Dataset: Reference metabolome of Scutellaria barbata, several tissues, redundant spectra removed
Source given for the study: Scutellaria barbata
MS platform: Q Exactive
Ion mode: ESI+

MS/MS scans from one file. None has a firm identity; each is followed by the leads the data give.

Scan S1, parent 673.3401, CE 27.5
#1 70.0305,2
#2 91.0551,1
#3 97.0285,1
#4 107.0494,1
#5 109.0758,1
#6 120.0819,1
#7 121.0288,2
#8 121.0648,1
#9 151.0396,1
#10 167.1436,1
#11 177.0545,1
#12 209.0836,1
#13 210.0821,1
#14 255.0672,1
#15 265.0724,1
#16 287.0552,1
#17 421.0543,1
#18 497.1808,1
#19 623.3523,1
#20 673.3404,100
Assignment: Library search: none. Formula: undetermined. Low-mass fragments fit 167.1436 C11H19O+, 121.0648 C8H9O+, 109.0758 C6H9N2+, 107.0494 C7H7O+, 97.0285 C5H5O2+.

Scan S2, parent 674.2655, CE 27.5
#1 63.0006,3
#2 65.0394,5 <C5H5+>
#3 69.0342,3
#4 87.0446,4
#5 89.0392,5 <C7H5+>
#6 89.0603,4 <C4H9O2+>
#7 93.0340,6 <C6H5O+>
#8 97.0289,68 <C5H5O2+>
#9 101.0601,6 <C5H9O2+>
#10 117.0337,15 <C8H5O+>
#11 121.0286,4
#12 129.0701,5 <C10H9+>
#13 133.0858,3
#14 145.0285,51 <C9H5O2+>
#15 149.0234,6 <C8H5O3+>
#16 149.0602,5 <C9H9O2+>
#17 157.0652,5 <C11H9O+>
#18 167.0340,39 <C8H7O4+>
#19 177.0547,100 <C10H9O3+>
#20 178.0581,3
#21 189.0910,8 <C12H13O2+>
#22 199.0757,4 <C13H11O2+>
#23 217.0866,6 <C13H13O3+>
#24 245.0806,7 <C14H13O4+>
#25 273.0765,3
#26 291.0860,28 <C15H15O6+>
#27 309.0962,5 <C15H17O7+>
#28 557.1489,5 <C24H29O15+>
Assignment: C30H44NO16+; most likely C30H40O16 as [M+NH4]+. No structure assigned. (p = 0.76)

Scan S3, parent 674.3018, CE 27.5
#1 69.0343,21 <C4H5O+>
#2 81.0340,27 <C5H5O+>
#3 81.0705,20 <C6H9+>
#4 83.0498,61 <C5H7O+>
#5 85.0290,48 <C4H5O2+>
#6 91.0547,31 <C7H7+>
#7 93.0704,20 <C7H9+>
#8 95.0860,23 <C7H11+>
#9 105.0703,27 <C8H9+>
#10 107.0859,18 <C8H11+>
#11 123.0442,18 <C7H7O2+>
#12 127.0391,23 <C6H7O3+>
#13 131.0856,22 <C10H11+>
#14 143.0856,23 <C11H11+>
#15 145.1010,22 <C11H13+>
#16 157.1012,26 <C12H13+>
#17 165.0910,100 <C10H13O2+>
#18 169.1012,19 <C13H13+>
#19 171.1167,25 <C13H15+>
#20 197.1325,19 <C15H17+>
#21 205.1221,20 <C13H17O2+>
#22 267.1757,22 <C19H23O+>
#23 285.1846,19 <C19H25O2+>
#24 287.2002,20 <C19H27O2+>
#25 295.1693,21 <C20H23O2+>
#26 313.1796,87 <C20H25O3+>
#27 333.2060,27 <C20H29O4+>
#28 373.2008,34 <C22H29O5+>
Assignment: Tentative composition C31H48NO15+. (p = 0.83)
